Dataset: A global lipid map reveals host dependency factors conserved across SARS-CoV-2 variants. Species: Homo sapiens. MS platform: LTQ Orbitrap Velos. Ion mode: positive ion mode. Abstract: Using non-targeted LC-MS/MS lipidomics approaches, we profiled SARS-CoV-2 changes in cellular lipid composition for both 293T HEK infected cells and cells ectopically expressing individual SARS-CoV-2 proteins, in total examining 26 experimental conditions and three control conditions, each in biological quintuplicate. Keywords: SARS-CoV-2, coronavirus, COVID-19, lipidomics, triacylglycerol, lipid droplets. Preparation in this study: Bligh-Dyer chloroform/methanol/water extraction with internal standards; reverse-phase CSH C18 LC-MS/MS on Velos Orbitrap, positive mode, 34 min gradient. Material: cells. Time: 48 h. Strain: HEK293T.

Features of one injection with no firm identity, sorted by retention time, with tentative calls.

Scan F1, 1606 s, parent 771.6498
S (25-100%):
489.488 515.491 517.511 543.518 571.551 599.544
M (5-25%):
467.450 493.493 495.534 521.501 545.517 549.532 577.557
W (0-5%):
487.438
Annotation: Composition C47H88NaO6+; not identified further. Another ion of the same compound would help confirm this.

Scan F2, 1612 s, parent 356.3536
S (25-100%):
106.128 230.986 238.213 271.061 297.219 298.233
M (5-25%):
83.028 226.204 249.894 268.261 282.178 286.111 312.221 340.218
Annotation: Composition C22H46NO2+; not identified further.

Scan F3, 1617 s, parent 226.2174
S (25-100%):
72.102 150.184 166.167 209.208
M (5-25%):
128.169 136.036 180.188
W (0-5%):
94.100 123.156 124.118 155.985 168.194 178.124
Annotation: Ion formula probably C14H28NO+. This scan alone may not settle the call. Much of the strong signal is not assigned to this ion.

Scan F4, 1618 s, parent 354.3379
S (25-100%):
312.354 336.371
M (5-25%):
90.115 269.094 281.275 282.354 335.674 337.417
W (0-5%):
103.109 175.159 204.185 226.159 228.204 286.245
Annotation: Ion formula probably C22H44NO2+. This scan alone may not settle the call. Much of the strong signal is not assigned to this ion.

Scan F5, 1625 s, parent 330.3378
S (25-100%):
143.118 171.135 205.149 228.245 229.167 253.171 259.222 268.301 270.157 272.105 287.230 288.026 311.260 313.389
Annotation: Ion formula probably C20H44NO2+. Much of the strong signal is not assigned to this ion.

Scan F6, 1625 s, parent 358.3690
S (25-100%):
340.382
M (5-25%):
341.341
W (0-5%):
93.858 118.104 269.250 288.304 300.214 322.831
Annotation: Ion formula probably C22H48NO2+. This scan alone may not settle the call.

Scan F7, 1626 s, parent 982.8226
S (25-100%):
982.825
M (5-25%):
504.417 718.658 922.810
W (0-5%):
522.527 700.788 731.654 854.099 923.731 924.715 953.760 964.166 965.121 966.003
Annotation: Ion formula probably C58H113NO8P+. Another ion of the same compound would help confirm this.

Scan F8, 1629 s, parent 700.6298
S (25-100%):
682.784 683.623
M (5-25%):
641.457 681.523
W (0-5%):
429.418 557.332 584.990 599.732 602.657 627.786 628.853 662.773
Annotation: Ion formula probably C42H86NO4S+. This scan alone may not settle the call.

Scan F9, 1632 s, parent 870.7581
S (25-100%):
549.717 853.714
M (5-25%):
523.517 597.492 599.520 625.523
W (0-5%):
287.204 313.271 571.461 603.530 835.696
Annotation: Composition C55H100NO6+; not identified further.

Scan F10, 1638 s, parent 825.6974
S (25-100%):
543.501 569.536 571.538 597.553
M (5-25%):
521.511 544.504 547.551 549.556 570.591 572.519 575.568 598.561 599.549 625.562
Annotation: Composition C51H94NaO6+; not identified further. This scan alone may not settle the call.

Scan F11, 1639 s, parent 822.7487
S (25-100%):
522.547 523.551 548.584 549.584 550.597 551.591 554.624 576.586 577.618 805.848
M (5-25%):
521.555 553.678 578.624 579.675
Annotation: Ion formula probably C51H98NO6+. What was isolated is the M+2 isotope of that ion.

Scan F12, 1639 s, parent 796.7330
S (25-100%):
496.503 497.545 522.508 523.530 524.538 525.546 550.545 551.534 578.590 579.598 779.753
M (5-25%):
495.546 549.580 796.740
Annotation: Ion formula probably C49H96NO6+. What was isolated is the M+2 isotope of that ion.

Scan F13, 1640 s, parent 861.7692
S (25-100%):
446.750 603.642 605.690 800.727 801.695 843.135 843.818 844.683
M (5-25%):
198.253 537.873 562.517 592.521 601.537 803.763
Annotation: Composition C53H101N2O6+; not identified further. Another ion of the same compound would help confirm this.

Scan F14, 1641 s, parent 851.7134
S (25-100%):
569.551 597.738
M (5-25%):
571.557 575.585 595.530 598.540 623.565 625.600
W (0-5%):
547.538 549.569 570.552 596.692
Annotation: Composition C53H96NaO6+; not identified further. This scan alone may not settle the call. Much of the strong signal is not assigned to this ion.

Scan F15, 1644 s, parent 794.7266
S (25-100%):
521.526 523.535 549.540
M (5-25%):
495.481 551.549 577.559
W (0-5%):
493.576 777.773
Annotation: Ion formula probably C49H96NO6+. This scan alone may not settle the call.

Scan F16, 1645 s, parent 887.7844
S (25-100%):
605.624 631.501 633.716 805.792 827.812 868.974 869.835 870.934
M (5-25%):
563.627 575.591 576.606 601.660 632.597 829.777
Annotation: Ion formula probably C55H103N2O6+. Another ion of the same compound would help confirm this.

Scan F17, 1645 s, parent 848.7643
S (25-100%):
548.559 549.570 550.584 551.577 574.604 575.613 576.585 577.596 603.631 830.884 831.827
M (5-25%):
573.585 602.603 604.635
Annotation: Ion formula probably C53H100NO6+. What was isolated is the M+2 isotope of that ion.

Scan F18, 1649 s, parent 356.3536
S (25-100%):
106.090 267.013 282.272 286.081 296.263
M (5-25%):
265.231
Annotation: Ion formula probably C22H46NO2+. Much of the strong signal is not assigned to this ion.

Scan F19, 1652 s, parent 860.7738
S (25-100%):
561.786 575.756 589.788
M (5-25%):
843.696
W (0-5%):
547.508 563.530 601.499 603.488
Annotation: Ion formula probably C54H102NO6+. This scan alone may not settle the call. Much of the strong signal is not assigned to this ion.

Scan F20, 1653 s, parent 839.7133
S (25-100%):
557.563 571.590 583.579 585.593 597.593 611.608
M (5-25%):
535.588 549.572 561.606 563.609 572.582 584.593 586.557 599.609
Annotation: Ion formula probably C52H96NaO6+. Another ion of the same compound would help confirm this.

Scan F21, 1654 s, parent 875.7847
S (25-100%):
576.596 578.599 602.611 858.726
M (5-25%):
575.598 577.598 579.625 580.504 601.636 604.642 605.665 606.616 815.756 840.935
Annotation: Ion formula probably C54H103N2O6+. This scan alone may not settle the call.

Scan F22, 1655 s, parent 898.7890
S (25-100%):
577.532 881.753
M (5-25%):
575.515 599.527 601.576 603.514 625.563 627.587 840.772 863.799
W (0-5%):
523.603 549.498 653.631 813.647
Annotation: Composition C57H104NO6+; not identified further.

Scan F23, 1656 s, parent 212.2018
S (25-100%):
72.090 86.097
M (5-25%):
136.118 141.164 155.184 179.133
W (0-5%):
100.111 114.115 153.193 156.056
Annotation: Composition C13H26NO+; not identified further. This scan alone may not settle the call. Much of the strong signal is not assigned to this ion.

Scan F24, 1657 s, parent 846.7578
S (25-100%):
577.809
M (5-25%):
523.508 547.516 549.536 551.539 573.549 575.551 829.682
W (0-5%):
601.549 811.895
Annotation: Ion formula probably C53H100NO6+. Much of the strong signal is not assigned to this ion.

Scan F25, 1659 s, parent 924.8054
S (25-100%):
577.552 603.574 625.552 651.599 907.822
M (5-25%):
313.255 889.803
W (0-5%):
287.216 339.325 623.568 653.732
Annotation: Ion formula probably C59H106NO6+.

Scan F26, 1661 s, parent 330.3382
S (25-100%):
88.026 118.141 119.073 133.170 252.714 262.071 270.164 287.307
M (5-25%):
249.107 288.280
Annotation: Ion formula probably C20H44NO2+. Much of the strong signal is not assigned to this ion.

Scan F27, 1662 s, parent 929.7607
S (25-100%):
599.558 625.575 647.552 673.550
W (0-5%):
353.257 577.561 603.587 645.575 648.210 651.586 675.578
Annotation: Composition C59H102NaO6+; not identified further. This scan alone may not settle the call.

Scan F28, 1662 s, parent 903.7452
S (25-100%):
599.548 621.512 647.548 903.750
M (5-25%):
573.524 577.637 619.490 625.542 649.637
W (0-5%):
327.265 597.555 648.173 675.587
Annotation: Composition C57H100NaO6+; not identified further. This scan alone may not settle the call.

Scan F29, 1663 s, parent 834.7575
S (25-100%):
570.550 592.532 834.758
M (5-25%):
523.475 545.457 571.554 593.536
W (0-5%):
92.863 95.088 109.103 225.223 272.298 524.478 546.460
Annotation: Ion formula probably C52H100NO6+. This scan alone may not settle the call.
